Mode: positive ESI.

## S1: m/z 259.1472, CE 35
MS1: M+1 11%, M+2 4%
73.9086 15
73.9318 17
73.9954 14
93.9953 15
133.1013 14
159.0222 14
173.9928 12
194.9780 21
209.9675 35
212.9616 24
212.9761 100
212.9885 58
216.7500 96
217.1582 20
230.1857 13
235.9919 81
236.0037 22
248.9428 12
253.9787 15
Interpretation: Likely inorganic or metal-containing ion. This scan alone may not settle the call. It comes off at 1187 s.

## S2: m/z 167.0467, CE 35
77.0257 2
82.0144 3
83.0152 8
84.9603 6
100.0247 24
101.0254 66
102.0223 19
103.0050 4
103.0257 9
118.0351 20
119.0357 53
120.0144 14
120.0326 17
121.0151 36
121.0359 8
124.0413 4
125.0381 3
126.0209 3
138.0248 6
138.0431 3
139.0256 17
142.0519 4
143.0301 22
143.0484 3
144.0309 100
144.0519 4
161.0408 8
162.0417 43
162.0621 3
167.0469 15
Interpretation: No confident match or formula. The spectrum may be mixed. It comes off at 1189 s.

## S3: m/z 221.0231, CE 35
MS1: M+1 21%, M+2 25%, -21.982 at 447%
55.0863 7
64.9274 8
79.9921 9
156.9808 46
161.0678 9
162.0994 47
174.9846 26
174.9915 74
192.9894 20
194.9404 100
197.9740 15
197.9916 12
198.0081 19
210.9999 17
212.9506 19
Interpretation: Likely inorganic or metal-containing ion. It comes off at 1189 s.

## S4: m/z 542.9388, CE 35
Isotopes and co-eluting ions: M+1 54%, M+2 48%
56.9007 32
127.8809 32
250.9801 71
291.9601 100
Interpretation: Likely inorganic or metal-containing ion. It comes off at 1191 s.

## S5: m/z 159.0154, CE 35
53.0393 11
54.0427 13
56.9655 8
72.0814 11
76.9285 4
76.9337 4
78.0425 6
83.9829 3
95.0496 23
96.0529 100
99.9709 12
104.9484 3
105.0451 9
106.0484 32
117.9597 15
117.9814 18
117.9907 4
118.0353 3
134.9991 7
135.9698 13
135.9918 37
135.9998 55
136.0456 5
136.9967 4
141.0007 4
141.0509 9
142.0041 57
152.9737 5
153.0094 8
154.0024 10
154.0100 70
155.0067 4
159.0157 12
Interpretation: No annotation. The spectrum may be mixed. It comes off at 1192 s.

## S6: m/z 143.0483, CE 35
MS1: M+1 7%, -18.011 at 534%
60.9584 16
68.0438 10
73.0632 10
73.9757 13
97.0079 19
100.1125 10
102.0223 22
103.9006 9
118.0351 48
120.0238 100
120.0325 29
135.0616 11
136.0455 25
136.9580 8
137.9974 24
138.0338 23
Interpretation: Neutral losses: C2H6O to 97.0079. It comes off at 1193 s.

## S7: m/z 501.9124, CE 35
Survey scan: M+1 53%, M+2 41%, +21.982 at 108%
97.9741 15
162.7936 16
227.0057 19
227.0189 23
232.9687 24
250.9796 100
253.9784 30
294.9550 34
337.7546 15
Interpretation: Likely inorganic or metal-containing ion. It comes off at 1194 s.

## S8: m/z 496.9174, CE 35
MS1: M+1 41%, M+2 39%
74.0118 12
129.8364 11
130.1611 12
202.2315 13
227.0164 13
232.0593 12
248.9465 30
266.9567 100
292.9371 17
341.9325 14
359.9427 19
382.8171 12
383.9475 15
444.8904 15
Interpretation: Likely inorganic or metal-containing ion. It comes off at 1195 s.

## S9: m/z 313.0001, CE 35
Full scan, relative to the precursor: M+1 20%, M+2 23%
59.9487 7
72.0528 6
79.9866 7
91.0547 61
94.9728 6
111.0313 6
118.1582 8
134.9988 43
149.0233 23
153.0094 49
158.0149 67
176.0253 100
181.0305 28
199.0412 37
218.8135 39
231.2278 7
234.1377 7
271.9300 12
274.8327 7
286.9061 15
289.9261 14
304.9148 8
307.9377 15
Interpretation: By mass alone: 149.0233 C8H5O3+, 91.0547 C7H7+. It comes off at 1196 s.

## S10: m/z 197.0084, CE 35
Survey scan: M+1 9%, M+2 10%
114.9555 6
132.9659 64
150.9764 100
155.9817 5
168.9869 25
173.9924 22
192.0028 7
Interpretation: Likely inorganic or metal-containing ion. It comes off at 1197 s.

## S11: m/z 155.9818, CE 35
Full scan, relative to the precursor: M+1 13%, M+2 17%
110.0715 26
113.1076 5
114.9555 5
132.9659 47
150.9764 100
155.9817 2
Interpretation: Likely inorganic or metal-containing ion. It comes off at 1197 s.

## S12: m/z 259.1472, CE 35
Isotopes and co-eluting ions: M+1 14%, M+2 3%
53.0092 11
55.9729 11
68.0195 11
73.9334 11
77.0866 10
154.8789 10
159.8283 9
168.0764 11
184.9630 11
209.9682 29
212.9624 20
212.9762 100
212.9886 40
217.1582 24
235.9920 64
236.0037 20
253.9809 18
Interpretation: Likely inorganic or metal-containing ion. This scan alone may not settle the call. It comes off at 1198 s.

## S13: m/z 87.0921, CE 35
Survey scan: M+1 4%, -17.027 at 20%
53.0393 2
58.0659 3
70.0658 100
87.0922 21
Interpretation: C4H11N2+; most likely C4H10N2 as [M+H]+. No structure assigned. It comes off at 1199 s.
Chance of each structure for C4H10N2 [M+H]+: 11% 2-methylprop-1-ene-1,1-diamine, CC(C)=C(N)N; 4% 1-imino-2-methylpropan-2-amine, CC(C)(N)C=N; 4% but-3-ene-1,1-diamine, C=CCC(N)N; 4% 2-(methylideneamino)propan-2-amine, C=NC(C)(C)N; 3% pyrrolidin-3-amine, NC1CCNC1; 74% other
Fragment ions: 87.0922 C4H11N2+ (precursor); 70.0658 C4H8N+ (NH3 lost)

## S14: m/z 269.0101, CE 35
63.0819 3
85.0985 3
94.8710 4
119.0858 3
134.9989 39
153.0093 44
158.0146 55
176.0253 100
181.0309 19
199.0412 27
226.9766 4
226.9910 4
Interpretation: Likely metal adduct ion. It comes off at 1199 s.

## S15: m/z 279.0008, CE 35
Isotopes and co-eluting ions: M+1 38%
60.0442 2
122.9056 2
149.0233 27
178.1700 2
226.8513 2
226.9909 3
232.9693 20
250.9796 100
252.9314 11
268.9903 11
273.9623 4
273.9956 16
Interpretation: Likely inorganic or metal-containing ion. It comes off at 1200 s.

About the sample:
Instrument: Q Exactive
Preparation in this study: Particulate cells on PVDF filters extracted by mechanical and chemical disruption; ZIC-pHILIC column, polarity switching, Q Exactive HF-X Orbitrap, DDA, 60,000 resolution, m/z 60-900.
This injection: material: standard mix of compounds in water; run type: standard; method: HILIC positive mode DDA; chromatography: HILIC; SeQuant ZIC- pHILIC (150 x 2.1mm,5um); sample source: Standards
Title: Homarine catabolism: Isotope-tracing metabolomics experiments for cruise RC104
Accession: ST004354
